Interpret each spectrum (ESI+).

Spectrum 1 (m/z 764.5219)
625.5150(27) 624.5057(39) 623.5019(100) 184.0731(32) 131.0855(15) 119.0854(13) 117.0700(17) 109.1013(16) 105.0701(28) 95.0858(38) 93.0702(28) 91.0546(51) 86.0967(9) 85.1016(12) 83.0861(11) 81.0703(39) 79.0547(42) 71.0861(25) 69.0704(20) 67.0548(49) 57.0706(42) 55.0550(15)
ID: Composition C43H75NO8P+; not identified further. Estimated probability 1.00. Retention 230 s.
Peaks: 55.0550 = C4H7+; 57.0706 = C4H9+; 67.0548 = C5H7+; 69.0704 = C5H9+; 71.0861 = C5H11+; 79.0547 = C6H7+; 81.0703 = C6H9+; 83.0861 = C6H11+; 85.1016 = C6H13+; 86.0967 = C5H12N+; 91.0546 = C7H7+; 93.0702 = C7H9+; 95.0858 = C7H11+; 105.0701 = C8H9+; 109.1013 = C8H13+; 117.0700 = C9H9+; 119.0854 = C9H11+; 131.0855 = C10H11+; 184.0731 = C5H15NO4P+

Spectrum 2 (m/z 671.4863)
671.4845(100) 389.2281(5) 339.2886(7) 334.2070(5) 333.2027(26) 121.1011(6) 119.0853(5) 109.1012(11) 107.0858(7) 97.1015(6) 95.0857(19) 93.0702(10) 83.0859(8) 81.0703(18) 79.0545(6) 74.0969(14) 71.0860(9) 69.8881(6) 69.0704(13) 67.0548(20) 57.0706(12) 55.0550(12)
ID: Ion formula probably C39H68NaO7+. Another ion of the same compound would help confirm this. Estimated probability 0.78. Retention 230 s.
Peaks: 55.0550 = C4H7+; 57.0706 = C4H9+; 67.0548 = C5H7+; 69.0704 = C5H9+; 71.0860 = C5H11+; 79.0545 = C6H7+; 81.0703 = C6H9+; 83.0859 = C6H11+; 93.0702 = C7H9+; 95.0857 = C7H11+; 97.1015 = C7H13+; 107.0858 = C8H11+; 109.1012 = C8H13+; 119.0853 = C9H11+; 121.1011 = C9H13+; 671.4845 = precursor

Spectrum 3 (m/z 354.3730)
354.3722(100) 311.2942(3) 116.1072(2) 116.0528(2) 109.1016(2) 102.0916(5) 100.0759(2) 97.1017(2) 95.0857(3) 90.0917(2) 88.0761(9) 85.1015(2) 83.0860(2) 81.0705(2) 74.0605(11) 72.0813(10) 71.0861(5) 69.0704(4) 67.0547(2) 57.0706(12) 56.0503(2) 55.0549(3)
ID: C23H48NO+; most likely C23H47NO as [M+H]+. No structure assigned. Estimated probability 0.82. Retention 231 s.
Structure candidates for C23H47NO [M+H]+, most likely first: 38% tricosanamide, CCCCCCCCCCCCCCCCCCCCCCC(N)=O; 62% something else
Peaks: 55.0549 = C4H7+; 56.0503 = C3H6N+; 57.0706 = C4H9+; 67.0547 = C5H7+; 69.0704 = C5H9+; 71.0861 = C5H11+; 72.0813 = C4H10N+; 74.0605 = C3H8NO+; 81.0705 = C6H9+; 83.0860 = C6H11+; 85.1015 = C6H13+; 88.0761 = C4H10NO+; 90.0917 = C4H12NO+; 95.0857 = C7H11+; 97.1017 = C7H13+; 100.0759 = C5H10NO+; 102.0916 = C5H12NO+; 109.1016 = C8H13+; 116.1072 = C6H14NO+; 354.3722 = precursor

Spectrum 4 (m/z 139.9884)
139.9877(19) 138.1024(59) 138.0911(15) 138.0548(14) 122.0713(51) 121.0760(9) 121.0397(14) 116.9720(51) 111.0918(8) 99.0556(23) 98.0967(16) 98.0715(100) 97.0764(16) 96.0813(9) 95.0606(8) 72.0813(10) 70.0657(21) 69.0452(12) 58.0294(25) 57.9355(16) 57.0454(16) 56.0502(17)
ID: No annotation. Retention 231 s.

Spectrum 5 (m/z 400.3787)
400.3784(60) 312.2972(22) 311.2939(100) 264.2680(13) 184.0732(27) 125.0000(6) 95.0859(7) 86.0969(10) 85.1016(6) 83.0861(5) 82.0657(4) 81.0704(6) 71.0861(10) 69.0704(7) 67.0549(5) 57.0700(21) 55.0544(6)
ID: C24H50NO3+; most likely C24H50NO3 as [M]+. No structure assigned. Estimated probability 0.85. Retention 232 s.
Structure candidates for C24H50NO3 [M]+, most likely first: 47% 2-hydroxyethyl-dimethyl-(2-octadecanoyloxyethyl)azanium, CCCCCCCCCCCCCCCCCC(=O)OCC[N+](C)(C)CCO; 53% something else
Peaks: 55.0544 = C4H7+; 57.0700 = C4H9+; 67.0549 = C5H7+; 69.0704 = C5H9+; 71.0861 = C5H11+; 81.0704 = C6H9+; 82.0657 = C5H8N+; 83.0861 = C6H11+; 85.1016 = C6H13+; 86.0969 = C5H12N+; 95.0859 = C7H11+; 311.2939 = C20H39O2+ (C4H11NO lost); 400.3784 = precursor

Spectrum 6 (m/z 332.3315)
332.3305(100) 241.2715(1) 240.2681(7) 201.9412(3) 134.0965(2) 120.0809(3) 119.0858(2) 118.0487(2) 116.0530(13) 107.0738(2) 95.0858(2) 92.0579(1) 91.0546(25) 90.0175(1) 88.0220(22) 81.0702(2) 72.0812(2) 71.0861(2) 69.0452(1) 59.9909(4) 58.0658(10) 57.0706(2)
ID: Likely Benzyl-dimethyl-tetradecylammonium, CCCCCCCCCCCCCC[N+](C)(C)Cc1ccccc1 or a close isomer (C23H42N, [M]+). Retention 233 s.

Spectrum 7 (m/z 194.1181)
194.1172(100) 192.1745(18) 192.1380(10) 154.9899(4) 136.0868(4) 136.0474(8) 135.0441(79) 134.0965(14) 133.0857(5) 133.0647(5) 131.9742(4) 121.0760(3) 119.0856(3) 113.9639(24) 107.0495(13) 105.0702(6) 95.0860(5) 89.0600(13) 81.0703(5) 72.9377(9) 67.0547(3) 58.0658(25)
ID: C11H16NO2+; most likely C11H15NO2 as [M+H]+. No structure assigned. Estimated probability 0.83. Retention 233 s.
Peaks: 58.0658 = C3H8N+ (C8H8O2 lost); 67.0547 = C5H7+ (C6H9NO2 lost); 81.0703 = C6H9+ (C5H7NO2 lost); 95.0860 = C7H11+ (C4H5NO2 lost); 105.0702 = C8H9+ (C3H7NO2 lost); 107.0495 = C7H7O+ (C4H9NO lost); 119.0856 = C9H11+ (C2H5NO2 lost); 133.0647 = C9H9O+ (C2H7NO lost); 134.0965 = C9H12N+ (C2H4O2 lost); 135.0441 = C8H7O2+ (C3H9N lost); 194.1172 = precursor

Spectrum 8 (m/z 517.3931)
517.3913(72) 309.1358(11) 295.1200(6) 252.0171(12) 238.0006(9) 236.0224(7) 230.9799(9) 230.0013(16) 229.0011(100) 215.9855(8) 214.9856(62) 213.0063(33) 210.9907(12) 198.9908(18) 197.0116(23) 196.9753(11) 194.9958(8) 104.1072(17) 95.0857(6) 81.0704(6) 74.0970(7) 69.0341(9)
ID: By mass alone: 104.1072 C5H14NO+, 95.0857 C7H11+, 81.0704 C6H9+, 74.0970 C4H12N+, 69.0341 C4H5O+. Retention 234 s.

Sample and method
Mass spectrometer: Q Exactive Plus
Study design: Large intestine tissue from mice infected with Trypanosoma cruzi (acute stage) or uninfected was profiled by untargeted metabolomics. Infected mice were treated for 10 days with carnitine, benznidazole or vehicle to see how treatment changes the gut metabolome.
This injection: run type: standard; method: C8 reverse phase, positive mode ddMS2, Q Exactive Plus
Project: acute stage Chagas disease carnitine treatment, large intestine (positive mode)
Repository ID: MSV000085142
